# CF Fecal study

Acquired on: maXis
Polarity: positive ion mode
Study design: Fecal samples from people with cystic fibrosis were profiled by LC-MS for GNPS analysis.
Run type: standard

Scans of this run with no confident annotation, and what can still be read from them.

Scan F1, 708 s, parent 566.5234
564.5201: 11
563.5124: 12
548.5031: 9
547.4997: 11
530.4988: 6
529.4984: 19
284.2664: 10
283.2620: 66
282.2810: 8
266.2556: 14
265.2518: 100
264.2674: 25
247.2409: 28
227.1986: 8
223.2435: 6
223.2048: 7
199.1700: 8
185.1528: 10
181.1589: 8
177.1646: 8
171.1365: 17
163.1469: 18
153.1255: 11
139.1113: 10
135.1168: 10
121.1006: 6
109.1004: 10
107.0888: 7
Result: Tentative composition C36H69O4+. The selected precursor is its M+1 isotope peak. (p = 0.71)

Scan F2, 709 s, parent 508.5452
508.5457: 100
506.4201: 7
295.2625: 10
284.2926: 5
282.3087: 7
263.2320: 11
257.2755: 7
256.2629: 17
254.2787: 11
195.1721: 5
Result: Tentative composition C34H70NO+.

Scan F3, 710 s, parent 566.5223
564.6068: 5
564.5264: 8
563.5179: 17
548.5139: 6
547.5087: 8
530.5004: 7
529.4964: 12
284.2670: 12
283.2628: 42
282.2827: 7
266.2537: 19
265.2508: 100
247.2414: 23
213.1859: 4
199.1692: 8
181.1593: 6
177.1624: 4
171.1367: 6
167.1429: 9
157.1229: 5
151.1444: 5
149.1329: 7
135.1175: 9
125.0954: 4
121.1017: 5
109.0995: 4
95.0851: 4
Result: Tentative composition C36H69O4+. The selected precursor is its M+1 isotope peak. (p = 0.69)

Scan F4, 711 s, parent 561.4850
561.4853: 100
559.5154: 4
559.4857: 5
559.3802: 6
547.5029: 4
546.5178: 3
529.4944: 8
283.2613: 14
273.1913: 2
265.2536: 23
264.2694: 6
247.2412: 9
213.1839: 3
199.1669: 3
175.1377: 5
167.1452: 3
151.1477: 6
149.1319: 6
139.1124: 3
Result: By mass alone: 151.1477 C11H19+, 149.1319 C11H17+, 139.1124 C9H15O+. Tentative formulas, best first: C36H65O4+, score 0.19. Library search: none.

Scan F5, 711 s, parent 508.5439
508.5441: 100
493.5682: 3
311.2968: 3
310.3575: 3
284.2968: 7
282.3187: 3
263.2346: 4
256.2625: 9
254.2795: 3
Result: The ion is C34H70NO+. This scan alone may not settle the call.

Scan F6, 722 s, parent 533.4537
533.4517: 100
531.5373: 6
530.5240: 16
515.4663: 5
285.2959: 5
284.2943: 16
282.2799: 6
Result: The ion is C32H62NaO4+. Another ion of the same compound would help confirm this.

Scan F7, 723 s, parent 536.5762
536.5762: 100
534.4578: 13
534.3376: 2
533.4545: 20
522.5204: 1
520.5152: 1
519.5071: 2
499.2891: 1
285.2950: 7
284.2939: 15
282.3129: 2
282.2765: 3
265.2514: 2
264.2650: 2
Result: Tentative composition C36H74NO+.

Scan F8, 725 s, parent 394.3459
394.3462: 100 C28H44N+ (precursor)
355.2461: 2
336.2655: 1
323.2582: 4
322.2525: 3 C23H32N+ loss of C5H12
135.0962: 2
134.0958: 23 C9H12N+
Result: [M+H]+ of C28H43N, probably DODPA, CC(C)(C)CC(C)(C)c1ccc(Nc2ccc(C(C)(C)CC(C)(C)C)cc2)cc1. Class: Benzene and substituted derivatives. (p = 0.70).
Possible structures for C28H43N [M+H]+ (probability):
  70% DODPA, CC(C)(C)CC(C)(C)c1ccc(Nc2ccc(C(C)(C)CC(C)(C)C)cc2)cc1
  12% CCCCCC(C)(C)c1ccc(Nc2ccc(C(C)(C)CCCCC)cc2)cc1
  4% CCC(C)(C)C(C)(C)c1ccc(Nc2ccc(C(C)(C)C(C)(C)CC)cc2)cc1
  14% something else

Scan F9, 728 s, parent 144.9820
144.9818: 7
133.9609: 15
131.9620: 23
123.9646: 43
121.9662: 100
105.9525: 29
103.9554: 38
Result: Reads as inorganic or metal-containing ion. (p = 0.80)

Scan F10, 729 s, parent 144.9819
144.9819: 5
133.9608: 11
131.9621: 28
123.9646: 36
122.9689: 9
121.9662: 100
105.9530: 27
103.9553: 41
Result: Reads as inorganic or metal-containing ion. (p = 0.80)

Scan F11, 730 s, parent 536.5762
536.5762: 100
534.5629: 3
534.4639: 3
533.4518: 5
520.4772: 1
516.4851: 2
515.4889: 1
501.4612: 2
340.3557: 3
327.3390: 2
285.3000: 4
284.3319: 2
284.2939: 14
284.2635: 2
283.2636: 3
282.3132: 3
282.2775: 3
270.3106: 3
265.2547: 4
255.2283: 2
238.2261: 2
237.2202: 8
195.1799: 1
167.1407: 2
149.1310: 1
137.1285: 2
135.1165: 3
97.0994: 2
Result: Tentative composition C36H74NO+.

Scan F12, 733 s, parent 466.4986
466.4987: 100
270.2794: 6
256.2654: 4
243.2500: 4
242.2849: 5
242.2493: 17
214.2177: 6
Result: The ion is C31H64NO+. This scan alone may not settle the call.

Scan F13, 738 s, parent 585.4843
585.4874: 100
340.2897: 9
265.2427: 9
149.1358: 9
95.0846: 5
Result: Tentative composition C36H66NaO4+. Another ion of the same compound would help confirm this.

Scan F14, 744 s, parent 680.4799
677.5857: 4
677.4047: 7
665.4559: 10
664.4579: 42
663.4532: 100 C42H64O4P+ loss of NH3
608.4006: 8
607.3851: 13
553.3320: 5
552.3334: 7
551.3281: 21 C34H48O4P+ loss of C8H19N
537.4844: 6
497.2713: 4
496.2667: 25
495.2658: 88 C30H40O4P+ loss of C12H27N
440.2052: 11
439.2044: 33 C26H32O4P+
383.3258: 6
383.1433: 16
309.2805: 8
Result: [M+NH4]+ of C42H63O4P, probably Tris(2,4-di-tert-butylphenyl)phosphate, CC(C)(C)c1ccc(OP(=O)(Oc2ccc(C(C)(C)C)cc2C(C)(C)C)Oc2ccc(C(C)(C)C)cc2C(C)(C)C)c(C(C)(C)C)c1. Class: Organic phosphoric acids and derivatives. (p = 0.83).
Possible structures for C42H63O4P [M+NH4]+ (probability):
  83% Tris(2,4-di-tert-butylphenyl)phosphate, CC(C)(C)c1ccc(OP(=O)(Oc2ccc(C(C)(C)C)cc2C(C)(C)C)Oc2ccc(C(C)(C)C)cc2C(C)(C)C)c(C(C)(C)C)c1
  17% something else

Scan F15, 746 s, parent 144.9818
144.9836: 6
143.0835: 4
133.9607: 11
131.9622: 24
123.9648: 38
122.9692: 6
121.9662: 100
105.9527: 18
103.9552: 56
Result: Reads as inorganic or metal-containing ion. (p = 0.80)

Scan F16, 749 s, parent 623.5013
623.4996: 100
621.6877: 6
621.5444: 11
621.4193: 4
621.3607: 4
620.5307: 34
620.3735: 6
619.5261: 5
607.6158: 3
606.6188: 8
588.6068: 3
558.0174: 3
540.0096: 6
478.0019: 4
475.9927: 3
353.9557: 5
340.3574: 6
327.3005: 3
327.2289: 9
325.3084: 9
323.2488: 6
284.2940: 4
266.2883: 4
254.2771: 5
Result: Tentative composition C39H68NaO4+. Another ion of the same compound would help confirm this.

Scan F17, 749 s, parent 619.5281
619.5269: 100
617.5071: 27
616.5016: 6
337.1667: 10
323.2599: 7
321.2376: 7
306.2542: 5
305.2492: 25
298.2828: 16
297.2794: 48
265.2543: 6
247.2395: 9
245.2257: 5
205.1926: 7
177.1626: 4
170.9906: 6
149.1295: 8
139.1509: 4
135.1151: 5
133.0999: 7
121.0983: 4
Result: Tentative composition C39H71O5+. This scan alone may not settle the call.

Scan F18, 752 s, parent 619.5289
619.5288: 100 C37H72NaO5+ (precursor)
617.5128: 8
574.3628: 1
540.0013: 1
324.2607: 3
323.2563: 12
322.2448: 1
321.2403: 2
319.2626: 1 C21H35O2+
306.2503: 1
305.2489: 3 C20H33O2+
298.2829: 2
297.2782: 8 C19H37O2+
287.2367: 1 C20H31O+
283.2612: 1 C18H35O2+
265.2488: 2 C16H34NaO+
247.2408: 2
221.1576: 1
207.1379: 1 C13H19O2+
199.1676: 1
177.1627: 1 C13H21+
167.1066: 1 C10H15O2+
163.1485: 1 C12H19+
149.1328: 1 C11H17+
135.1158: 3 C10H15+
131.0879: 1
111.1175: 1 C8H15+
109.1013: 1 C8H13+
Result: C37H72NaO5+; most likely C37H72O5 as [M+Na]+. No structure assigned. Class: Fatty Acyls. Another ion of the same compound would help confirm this. (p = 0.85)

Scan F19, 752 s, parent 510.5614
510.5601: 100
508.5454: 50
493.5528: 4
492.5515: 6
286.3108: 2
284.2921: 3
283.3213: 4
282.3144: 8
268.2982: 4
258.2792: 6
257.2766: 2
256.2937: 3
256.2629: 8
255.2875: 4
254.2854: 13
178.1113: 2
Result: The ion is C34H72NO+.
